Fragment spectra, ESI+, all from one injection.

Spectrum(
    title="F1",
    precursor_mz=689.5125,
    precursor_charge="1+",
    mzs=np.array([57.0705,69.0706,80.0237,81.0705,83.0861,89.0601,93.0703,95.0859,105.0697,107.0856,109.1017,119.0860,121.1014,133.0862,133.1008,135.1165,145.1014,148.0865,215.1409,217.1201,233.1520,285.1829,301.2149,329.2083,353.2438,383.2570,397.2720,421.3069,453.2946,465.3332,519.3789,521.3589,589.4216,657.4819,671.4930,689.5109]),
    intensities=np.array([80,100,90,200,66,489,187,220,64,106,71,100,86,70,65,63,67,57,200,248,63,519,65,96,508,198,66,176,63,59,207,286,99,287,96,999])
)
By mass alone: 145.1014 C11H13+, 135.1165 C10H15+, 133.0862 C6H13O3+, 119.0860 C9H11+, 109.1017 C8H13+, 107.0856 C8H11+, 105.0697 C8H9+, 95.0859 C7H11+, 93.0703 C7H9+, 89.0601 C4H9O2+, 83.0861 C6H11+, 81.0705 C6H9+, 57.0705 C4H9+. RT 515 s.

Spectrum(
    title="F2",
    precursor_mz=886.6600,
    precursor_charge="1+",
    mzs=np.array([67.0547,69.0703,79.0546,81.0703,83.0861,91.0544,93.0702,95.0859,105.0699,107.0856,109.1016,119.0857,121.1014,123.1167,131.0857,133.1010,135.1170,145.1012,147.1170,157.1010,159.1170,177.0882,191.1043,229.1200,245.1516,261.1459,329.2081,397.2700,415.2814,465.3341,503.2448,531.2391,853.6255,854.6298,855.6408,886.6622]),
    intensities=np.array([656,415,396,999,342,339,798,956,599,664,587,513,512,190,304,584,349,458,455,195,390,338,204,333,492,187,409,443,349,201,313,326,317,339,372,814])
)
By mass alone: 159.1170 C12H15+, 157.1010 C12H13+, 147.1170 C11H15+, 145.1012 C11H13+, 135.1170 C10H15+, 133.1010 C10H13+, 131.0857 C10H11+, 123.1167 C9H15+, 119.0857 C9H11+, 109.1016 C8H13+, 107.0856 C8H11+, 105.0699 C8H9+, 95.0859 C7H11+, 93.0702 C7H9+, 91.0544 C7H7+, 83.0861 C6H11+, 81.0703 C6H9+, 79.0546 C6H7+, 69.0703 C5H9+, 67.0547 C5H7+. RT 515 s.

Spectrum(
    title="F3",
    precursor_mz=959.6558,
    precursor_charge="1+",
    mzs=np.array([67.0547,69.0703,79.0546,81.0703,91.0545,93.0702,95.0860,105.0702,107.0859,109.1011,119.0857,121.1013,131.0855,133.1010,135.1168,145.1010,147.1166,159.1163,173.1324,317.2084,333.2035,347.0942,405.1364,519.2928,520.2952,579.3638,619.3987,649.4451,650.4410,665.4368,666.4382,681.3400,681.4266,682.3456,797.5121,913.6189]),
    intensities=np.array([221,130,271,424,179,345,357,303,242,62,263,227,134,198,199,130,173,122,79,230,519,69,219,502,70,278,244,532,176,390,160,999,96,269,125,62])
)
By mass alone: 173.1324 C13H17+, 147.1166 C11H15+, 145.1010 C11H13+, 135.1168 C10H15+, 133.1010 C10H13+, 131.0855 C10H11+, 119.0857 C9H11+, 109.1011 C8H13+, 107.0859 C8H11+, 105.0702 C8H9+, 95.0860 C7H11+, 93.0702 C7H9+, 91.0545 C7H7+, 81.0703 C6H9+, 79.0546 C6H7+, 69.0703 C5H9+, 67.0547 C5H7+. RT 515 s.

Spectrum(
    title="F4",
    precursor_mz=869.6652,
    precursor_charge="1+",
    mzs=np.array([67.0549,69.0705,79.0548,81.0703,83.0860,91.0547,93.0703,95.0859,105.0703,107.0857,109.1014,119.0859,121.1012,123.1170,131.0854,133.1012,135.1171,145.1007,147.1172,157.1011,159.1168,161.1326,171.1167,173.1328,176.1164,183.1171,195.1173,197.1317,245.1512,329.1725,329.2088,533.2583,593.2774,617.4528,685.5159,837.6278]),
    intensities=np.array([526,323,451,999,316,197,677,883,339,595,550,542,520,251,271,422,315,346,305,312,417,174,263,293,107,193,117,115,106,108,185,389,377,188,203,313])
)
By mass alone: 173.1328 C13H17+, 171.1167 C13H15+, 161.1326 C12H17+, 159.1168 C12H15+, 157.1011 C12H13+, 147.1172 C11H15+, 135.1171 C10H15+, 133.1012 C10H13+, 131.0854 C10H11+, 123.1170 C9H15+, 119.0859 C9H11+, 109.1014 C8H13+, 107.0857 C8H11+, 105.0703 C8H9+, 95.0859 C7H11+, 93.0703 C7H9+, 91.0547 C7H7+, 83.0860 C6H11+, 81.0703 C6H9+, 79.0548 C6H7+, 67.0549 C5H7+. RT 517 s.

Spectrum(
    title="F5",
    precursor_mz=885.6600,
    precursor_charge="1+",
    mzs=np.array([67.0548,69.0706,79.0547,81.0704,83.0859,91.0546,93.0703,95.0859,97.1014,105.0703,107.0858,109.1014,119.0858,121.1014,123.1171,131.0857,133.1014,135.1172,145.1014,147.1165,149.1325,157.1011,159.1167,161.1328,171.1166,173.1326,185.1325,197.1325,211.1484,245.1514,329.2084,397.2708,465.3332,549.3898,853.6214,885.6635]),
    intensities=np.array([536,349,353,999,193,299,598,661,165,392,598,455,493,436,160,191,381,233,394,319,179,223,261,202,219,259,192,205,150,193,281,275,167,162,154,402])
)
By mass alone: 173.1326 C13H17+, 171.1166 C13H15+, 161.1328 C12H17+, 159.1167 C12H15+, 157.1011 C12H13+, 149.1325 C11H17+, 147.1165 C11H15+, 145.1014 C11H13+, 135.1172 C10H15+, 133.1014 C10H13+, 131.0857 C10H11+, 123.1171 C9H15+, 119.0858 C9H11+, 109.1014 C8H13+, 107.0858 C8H11+, 105.0703 C8H9+, 97.1014 C7H13+, 95.0859 C7H11+, 93.0703 C7H9+, 91.0546 C7H7+, 83.0859 C6H11+, 81.0704 C6H9+, 79.0547 C6H7+, 67.0548 C5H7+. RT 518 s.

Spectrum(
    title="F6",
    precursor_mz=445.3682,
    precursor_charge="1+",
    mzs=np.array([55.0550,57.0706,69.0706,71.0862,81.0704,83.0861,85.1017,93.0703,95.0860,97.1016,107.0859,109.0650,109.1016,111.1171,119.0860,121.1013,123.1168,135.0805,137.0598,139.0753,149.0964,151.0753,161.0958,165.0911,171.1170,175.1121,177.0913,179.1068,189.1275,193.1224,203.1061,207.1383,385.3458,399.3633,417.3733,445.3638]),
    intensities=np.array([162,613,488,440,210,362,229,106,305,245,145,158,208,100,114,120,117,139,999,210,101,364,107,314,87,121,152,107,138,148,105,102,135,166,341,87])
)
By mass alone: 171.1170 C13H15+, 161.0958 C11H13O+, 149.0964 C10H13O+, 135.0805 C9H11O+, 123.1168 C9H15+, 119.0860 C9H11+, 111.1171 C8H15+, 109.1016 C8H13+, 109.0650 C7H9O+, 107.0859 C8H11+, 97.1016 C7H13+, 95.0860 C7H11+, 93.0703 C7H9+, 85.1017 C6H13+, 83.0861 C6H11+, 81.0704 C6H9+. RT 519 s.

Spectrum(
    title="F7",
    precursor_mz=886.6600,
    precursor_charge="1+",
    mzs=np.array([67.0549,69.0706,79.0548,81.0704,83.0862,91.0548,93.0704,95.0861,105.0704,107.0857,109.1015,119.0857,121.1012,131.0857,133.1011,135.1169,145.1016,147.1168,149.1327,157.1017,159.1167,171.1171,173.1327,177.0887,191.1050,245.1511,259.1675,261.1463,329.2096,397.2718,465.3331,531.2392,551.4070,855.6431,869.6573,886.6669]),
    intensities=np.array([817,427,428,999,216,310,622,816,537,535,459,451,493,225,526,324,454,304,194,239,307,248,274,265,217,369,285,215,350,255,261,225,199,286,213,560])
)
By mass alone: 173.1327 C13H17+, 171.1171 C13H15+, 159.1167 C12H15+, 157.1017 C12H13+, 149.1327 C11H17+, 147.1168 C11H15+, 145.1016 C11H13+, 135.1169 C10H15+, 133.1011 C10H13+, 131.0857 C10H11+, 119.0857 C9H11+, 109.1015 C8H13+, 107.0857 C8H11+, 105.0704 C8H9+, 95.0861 C7H11+, 93.0704 C7H9+, 91.0548 C7H7+, 83.0862 C6H11+, 81.0704 C6H9+, 79.0548 C6H7+, 67.0549 C5H7+. RT 519 s.

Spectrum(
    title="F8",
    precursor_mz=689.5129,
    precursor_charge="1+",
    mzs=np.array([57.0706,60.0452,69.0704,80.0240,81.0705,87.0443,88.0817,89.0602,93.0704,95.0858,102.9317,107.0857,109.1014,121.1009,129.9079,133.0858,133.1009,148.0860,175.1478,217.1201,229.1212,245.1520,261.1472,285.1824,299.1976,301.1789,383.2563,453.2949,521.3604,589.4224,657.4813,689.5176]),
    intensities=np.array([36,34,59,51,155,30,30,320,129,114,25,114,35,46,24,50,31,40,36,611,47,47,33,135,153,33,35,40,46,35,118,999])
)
By mass alone: 133.1009 C10H13+, 133.0858 C6H13O3+, 109.1014 C8H13+, 107.0857 C8H11+, 95.0858 C7H11+, 93.0704 C7H9+, 89.0602 C4H9O2+, 81.0705 C6H9+, 80.0240 C3H2N3+, 69.0704 C5H9+. RT 519 s.

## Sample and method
Organism or sample type: Euphorbiaceae
MS platform: Q-Exactive Plus
Preparation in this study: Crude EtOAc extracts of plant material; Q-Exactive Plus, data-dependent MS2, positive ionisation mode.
Extract: ethyl acetate
Material: plant crude extract
Method: Q-Exactive Plus, ddMS2, positive mode
Setting: New Caledonia
Title: New Caledonian Euphorbiaceae part1
MassIVE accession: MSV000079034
